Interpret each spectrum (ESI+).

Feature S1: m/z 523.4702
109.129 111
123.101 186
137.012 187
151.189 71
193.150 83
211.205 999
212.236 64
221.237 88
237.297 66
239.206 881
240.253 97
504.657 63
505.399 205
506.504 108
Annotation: Ion formula probably C33H63O4+. Elutes at 66.4 min.

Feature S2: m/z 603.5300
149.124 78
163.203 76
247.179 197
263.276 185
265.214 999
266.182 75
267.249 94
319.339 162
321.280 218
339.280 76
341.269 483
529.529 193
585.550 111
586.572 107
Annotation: The ion is C39H71O4+. A better scan would help confirm this. Elutes at 65.4 min.

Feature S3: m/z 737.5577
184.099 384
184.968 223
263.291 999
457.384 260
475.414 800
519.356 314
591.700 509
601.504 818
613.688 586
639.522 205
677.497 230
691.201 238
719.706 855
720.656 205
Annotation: Ion formula probably C42H78N2O6P+. A better scan would help confirm this. Elutes at 65.1 min.

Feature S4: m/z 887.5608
282.990 671
341.341 33
605.582 312 C38H78NaO3+
627.566 999 C40H76NaO3+
645.581 53
746.838 36
869.724 50
Annotation: C45H85NaO13P+; most likely C45H85O13P as [M+Na]+. No structure assigned. Class: Glycerophospholipids. A better scan would help confirm this. Elutes at 65.3 min.

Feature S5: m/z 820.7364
184.032 127
313.281 34
519.434 52
521.478 314
523.495 561
547.506 839 C36H67O3+
549.510 999
551.536 622
575.539 470 C38H71O3+
577.551 256
579.610 38
603.511 42
802.773 48
803.654 246
Annotation: Ion formula probably C51H98NO6+. Elutes at 66.9 min.

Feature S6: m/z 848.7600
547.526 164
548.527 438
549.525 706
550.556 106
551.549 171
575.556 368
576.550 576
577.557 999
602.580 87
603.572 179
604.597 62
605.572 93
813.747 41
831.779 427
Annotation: Ion formula probably C53H100NO6+. What was isolated is the M+2 isotope of that ion. Elutes at 66.1 min.

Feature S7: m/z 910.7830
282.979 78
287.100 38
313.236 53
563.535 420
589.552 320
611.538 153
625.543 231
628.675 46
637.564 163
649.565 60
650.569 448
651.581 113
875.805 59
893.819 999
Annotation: Ion formula probably C58H104NO6+. Elutes at 66.5 min.

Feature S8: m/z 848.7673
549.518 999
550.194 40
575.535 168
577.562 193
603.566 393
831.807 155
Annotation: The ion is C53H102NO6+. A better scan would help confirm this. Much of the strong signal is not assigned to this ion. Elutes at 67.2 min.

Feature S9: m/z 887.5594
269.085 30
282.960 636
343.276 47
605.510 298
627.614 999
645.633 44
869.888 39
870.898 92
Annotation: The ion is C45H85NaO13P+. A better scan would help confirm this. Elutes at 66.5 min.

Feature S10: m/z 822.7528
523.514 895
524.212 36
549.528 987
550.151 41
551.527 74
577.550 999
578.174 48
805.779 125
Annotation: The ion is C51H100NO6+. A better scan would help confirm this. Elutes at 67.4 min.

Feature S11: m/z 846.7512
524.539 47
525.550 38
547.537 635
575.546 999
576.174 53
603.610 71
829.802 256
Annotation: Ion formula probably C53H100NO6+. A better scan would help confirm this. Elutes at 65.8 min.

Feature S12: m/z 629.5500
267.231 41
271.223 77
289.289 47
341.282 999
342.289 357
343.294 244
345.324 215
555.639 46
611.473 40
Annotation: Ion formula probably C41H73O4+. Elutes at 65.5 min.

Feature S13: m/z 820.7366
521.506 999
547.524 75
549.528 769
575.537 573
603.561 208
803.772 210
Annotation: The ion is C51H98NO6+. A better scan would help confirm this. Elutes at 65.8 min.

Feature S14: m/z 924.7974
313.226 50
575.546 55
577.570 340 C42H73+
578.565 110 C41H72N+
579.584 103 C42H75+
603.595 317
625.578 370
651.605 255 C45H79O2+
653.577 38
889.893 57
907.840 999
Annotation: Ion formula probably C59H106NO6+. Elutes at 67.1 min.

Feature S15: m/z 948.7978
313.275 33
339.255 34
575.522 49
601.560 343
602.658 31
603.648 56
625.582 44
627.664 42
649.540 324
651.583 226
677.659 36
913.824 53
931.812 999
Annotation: Ion formula probably C61H106NO6+. A better scan would help confirm this. Much of the strong signal is not assigned to this ion. Elutes at 66.1 min.

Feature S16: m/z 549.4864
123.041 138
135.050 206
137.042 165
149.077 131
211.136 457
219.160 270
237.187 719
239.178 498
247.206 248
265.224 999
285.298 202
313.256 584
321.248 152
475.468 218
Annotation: The ion is C35H65O4+. A better scan would help confirm this. Elutes at 66.1 min.

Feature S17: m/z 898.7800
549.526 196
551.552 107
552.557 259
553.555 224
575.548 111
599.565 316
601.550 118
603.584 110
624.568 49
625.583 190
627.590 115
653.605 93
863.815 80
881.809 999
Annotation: Ion formula probably C57H104NO6+. Elutes at 66.8 min.

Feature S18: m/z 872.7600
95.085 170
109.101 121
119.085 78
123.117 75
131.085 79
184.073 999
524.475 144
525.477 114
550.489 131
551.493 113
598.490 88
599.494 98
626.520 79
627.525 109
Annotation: By mass alone: 131.085 C10H11+, 123.117 C9H15+, 119.085 C9H11+, 109.101 C8H13+, 95.085 C7H11+. Elutes at 65.9 min.

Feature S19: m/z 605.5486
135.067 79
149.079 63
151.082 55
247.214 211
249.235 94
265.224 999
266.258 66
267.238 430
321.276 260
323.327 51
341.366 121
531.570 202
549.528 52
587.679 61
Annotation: The ion is C39H73O4+. A better scan would help confirm this. Elutes at 66.3 min.

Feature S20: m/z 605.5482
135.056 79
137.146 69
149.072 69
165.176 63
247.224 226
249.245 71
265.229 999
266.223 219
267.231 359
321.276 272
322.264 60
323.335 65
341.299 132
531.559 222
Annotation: The ion is C39H73O4+. A better scan would help confirm this. Elutes at 67.3 min.

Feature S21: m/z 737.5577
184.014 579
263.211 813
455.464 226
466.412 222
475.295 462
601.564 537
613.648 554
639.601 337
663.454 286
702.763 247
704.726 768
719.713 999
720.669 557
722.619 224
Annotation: Ion formula probably C42H78N2O6P+. A better scan would help confirm this. Elutes at 66.3 min.

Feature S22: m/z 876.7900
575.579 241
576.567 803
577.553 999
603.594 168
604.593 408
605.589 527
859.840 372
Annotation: Ion formula probably C55H104NO6+. What was isolated is the M+2 isotope of that ion. Elutes at 67.4 min.

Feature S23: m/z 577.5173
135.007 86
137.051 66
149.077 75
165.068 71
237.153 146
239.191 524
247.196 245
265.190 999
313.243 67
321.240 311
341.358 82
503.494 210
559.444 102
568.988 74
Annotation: The ion is C37H69O4+. A better scan would help confirm this. Much of the strong signal is not assigned to this ion. Elutes at 65.7 min.

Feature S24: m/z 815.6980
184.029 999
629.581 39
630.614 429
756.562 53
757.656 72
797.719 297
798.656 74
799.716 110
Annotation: Ion formula probably C47H96N2O6P+. Elutes at 65.6 min.

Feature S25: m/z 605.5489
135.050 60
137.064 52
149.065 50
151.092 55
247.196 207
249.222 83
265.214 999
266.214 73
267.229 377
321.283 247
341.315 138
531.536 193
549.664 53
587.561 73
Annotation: The ion is C39H73O4+. A better scan would help confirm this. Elutes at 65.2 min.

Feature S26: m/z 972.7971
295.223 40
311.230 32
313.226 80
339.324 49
623.534 54
625.577 645 C39H77O5+
627.567 281
649.574 31
651.583 377 C48H75+
653.597 49
673.563 130 C42H75NO5+•
699.577 252 C44H77NO5+•
937.877 77
955.847 999
Annotation: Ion formula probably C63H106NO6+. Elutes at 65.7 min.

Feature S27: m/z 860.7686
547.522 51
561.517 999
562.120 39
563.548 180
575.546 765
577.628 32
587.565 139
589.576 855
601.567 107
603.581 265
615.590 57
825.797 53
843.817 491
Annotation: The ion is C54H102NO6+. A better scan would help confirm this. Elutes at 66.9 min.

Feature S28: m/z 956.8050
286.997 46
609.615 254 C40H81O3+
611.560 711 C38H75O5+
625.665 192 C45H85+
626.619 495
652.584 95 C40H78NO5+
673.577 503 C43H77O5+
674.553 999
675.722 65
697.498 82
699.680 150 C51H87+
700.670 52
939.143 94
939.838 620
Annotation: Ion formula probably C63H106NO5+. A better scan would help confirm this. Elutes at 67.4 min.

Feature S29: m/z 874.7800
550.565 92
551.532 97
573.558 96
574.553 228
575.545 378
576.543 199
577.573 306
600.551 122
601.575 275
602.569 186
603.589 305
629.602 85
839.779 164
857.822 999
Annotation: The ion is C55H104NO6+. A better scan would help confirm this. Elutes at 66.5 min.

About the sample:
Organism: Homo sapiens
Mass spectrometer: LTQ Orbitrap Velos
Study design: Lipidomics of human 2B4 cells mock-infected or infected with icSARS-CoV or the icSARS-CoV delta ORF6 mutant at MOI 5. Cells were harvested over a time course from 0 to 72 h post-infection, with replicates per group.
Preparation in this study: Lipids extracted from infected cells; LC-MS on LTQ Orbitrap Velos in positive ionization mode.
Method: lipidomics, positive ionization, LTQ Orbitrap Velos
Time: 0 h post-infection
Material: cells
Dose: MOI 5
Strain: 2B4
Treatment: mock infection
Project: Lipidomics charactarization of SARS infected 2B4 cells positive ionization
